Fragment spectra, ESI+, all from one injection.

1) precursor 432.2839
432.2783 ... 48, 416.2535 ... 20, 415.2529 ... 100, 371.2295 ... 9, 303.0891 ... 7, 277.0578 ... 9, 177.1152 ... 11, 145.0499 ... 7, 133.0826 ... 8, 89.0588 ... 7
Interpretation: Best ion formula, uncertain: C24H38N3O4+. This scan alone may not settle the call. Observed at 2.7 min.

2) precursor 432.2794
432.2826 ... 73 C18H42NO10+ (precursor), 417.2628 ... 6, 416.2612 ... 23, 415.2510 ... 100 C18H39O10+, 327.1989 ... 11 C14H31O8+ (piece *OCCOCCOCCOCCOCCOCCOCCO), 221.1353 ... 6, 177.1119 ... 21 C8H17O4+ (piece *CCOCCOCCOCCO), 157.0871 ... 5, 148.0638 ... 6, 89.0598 ... 9 C4H9O2+ (piece *CCOCCO)
Interpretation: Likely Nonaethylene glycol, OCCOCCOCCOCCOCCOCCOCCOCCOCCO (C18H38O10, [M+NH4]+). Class: Organooxygen compounds. Estimated probability 0.84. Observed at 2.7 min.
Structure candidates for C18H38O10 [M+NH4]+, most likely first: 0.84 Nonaethylene glycol, OCCOCCOCCOCCOCCOCCOCCOCCOCCO; 0.16 other

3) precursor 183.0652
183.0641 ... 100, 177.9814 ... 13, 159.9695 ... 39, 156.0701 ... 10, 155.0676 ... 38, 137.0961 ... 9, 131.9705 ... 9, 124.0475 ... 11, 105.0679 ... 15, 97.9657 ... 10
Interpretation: The ion is C9H11O4+. This scan alone may not settle the call. Observed at 2.8 min.

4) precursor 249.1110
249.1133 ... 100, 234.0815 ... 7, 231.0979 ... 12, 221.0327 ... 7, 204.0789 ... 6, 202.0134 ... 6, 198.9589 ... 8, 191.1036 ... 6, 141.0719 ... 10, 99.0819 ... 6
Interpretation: Best ion formula, uncertain: C14H17O4+. This scan alone may not settle the call. Observed at 2.9 min.

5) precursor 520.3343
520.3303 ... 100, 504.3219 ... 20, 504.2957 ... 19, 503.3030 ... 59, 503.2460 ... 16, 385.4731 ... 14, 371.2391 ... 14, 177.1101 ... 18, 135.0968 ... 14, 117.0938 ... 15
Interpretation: Best ion formula, uncertain: C22H50NO12+. This scan alone may not settle the call. Observed at 2.9 min.

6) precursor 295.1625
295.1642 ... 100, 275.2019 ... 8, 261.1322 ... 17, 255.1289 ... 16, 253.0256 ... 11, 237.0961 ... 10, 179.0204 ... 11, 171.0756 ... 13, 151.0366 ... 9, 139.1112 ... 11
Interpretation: Best ion formula, uncertain: C15H23N2O4+. This scan alone may not settle the call. Observed at 3.0 min.

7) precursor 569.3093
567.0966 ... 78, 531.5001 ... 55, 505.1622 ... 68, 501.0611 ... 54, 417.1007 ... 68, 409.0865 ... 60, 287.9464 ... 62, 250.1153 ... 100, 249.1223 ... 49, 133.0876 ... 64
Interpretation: Best ion formula, uncertain: C24H50NaO13+. This ion alone may not settle the call. Observed at 3.0 min.

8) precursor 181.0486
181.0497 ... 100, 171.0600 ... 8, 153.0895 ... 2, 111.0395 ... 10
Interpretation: Best ion formula, uncertain: C9H9O4+. Observed at 3.0 min.

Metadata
Sample origin: Homo sapiens
Mass spectrometer: maXis
Preparation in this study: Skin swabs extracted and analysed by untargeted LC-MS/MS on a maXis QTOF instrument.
This injection: clinical group: healthy; material: skin swab
Title: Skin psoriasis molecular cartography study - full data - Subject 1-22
Keywords: Skin, Psoriasis
Repository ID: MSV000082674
